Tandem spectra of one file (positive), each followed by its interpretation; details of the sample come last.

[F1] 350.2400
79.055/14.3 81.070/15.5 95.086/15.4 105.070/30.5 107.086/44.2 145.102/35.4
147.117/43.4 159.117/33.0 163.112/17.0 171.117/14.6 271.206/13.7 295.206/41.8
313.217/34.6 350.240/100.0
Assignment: Fragments with one fitting formula: 147.117 C11H15+, 145.102 C11H13+, 107.086 C8H11+, 105.070 C8H9+, 95.086 C7H11+, 81.070 C6H9+, 79.055 C6H7+. RT 219 s.

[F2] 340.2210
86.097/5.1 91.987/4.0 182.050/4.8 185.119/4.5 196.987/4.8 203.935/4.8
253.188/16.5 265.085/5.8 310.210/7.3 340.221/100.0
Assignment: Neutral losses: CH2O to 310.210. Fragments with one fitting formula: 86.097 C5H12N+. Often a marker: 86.097 (leucine or isoleucine immonium); isomers are possible. RT 185 s.

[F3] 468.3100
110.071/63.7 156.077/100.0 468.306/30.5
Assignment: Fragments with one fitting formula: 156.077 C6H10N3O2+, 110.071 C5H8N3+. Often a marker: 110.071 (histidine immonium); isomers are possible. RT 229 s.

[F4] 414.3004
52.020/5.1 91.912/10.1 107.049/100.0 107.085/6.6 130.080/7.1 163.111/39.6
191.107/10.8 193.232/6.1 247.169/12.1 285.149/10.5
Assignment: Ion C26H40NO3+, likely [M+NH4]+ of C26H36O3; structure open. RT 474 s.
Peak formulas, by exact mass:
  m/z 285.149 C18H21O3+ loss of C8H19N
  m/z 247.169 C16H23O2+ loss of C10H17NO
  m/z 191.107 C12H15O2+
  m/z 163.111 C11H15O+
  m/z 107.085 C8H11+
  m/z 107.049 C7H7O+

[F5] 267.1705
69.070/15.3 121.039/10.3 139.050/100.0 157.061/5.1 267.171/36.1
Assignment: Ion formula probably C14H23N2O3+. RT 186 s.
Peak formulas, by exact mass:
  m/z 267.171 C14H23N2O3+ precursor
  m/z 157.061 C6H9N2O3+ loss of C8H14
  m/z 139.050 C6H7N2O2+ loss of C8H16O
  m/z 121.039 C6H5N2O+ loss of C8H18O2
  m/z 69.070 C5H9+ loss of C9H14N2O3

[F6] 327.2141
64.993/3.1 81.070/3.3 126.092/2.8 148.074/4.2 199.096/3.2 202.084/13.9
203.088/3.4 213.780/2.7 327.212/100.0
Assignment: Fragments with one fitting formula: 126.092 C7H12NO+, 81.070 C6H9+. RT 228 s.

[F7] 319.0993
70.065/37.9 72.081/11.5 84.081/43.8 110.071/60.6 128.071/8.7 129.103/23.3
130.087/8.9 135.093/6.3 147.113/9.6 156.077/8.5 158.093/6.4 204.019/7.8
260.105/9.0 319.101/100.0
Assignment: Fragments with one fitting formula: 84.081 C5H10N+, 72.081 C4H10N+, 70.065 C4H8N+. Often a marker: 84.081 (lysine or pipecolate immonium), 70.065 (proline immonium); isomers are possible. RT 21 s.

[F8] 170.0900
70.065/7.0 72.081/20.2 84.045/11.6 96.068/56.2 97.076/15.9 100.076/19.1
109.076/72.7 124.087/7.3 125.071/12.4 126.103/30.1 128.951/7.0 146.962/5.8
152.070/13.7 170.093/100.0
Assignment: Fragments with one fitting formula: 100.076 C5H10NO+, 72.081 C4H10N+, 70.065 C4H8N+. RT 22 s.

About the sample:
Organism or sample type: Rattus norvegicus
MS platform: Q Exactive
Sample: material: cecum; extract: 50% MeOH; setting: site NY; method: C18 reverse phase, positive mode, Q Exactive
Study: CMI - SEED - Cecum Metabolomics
Repository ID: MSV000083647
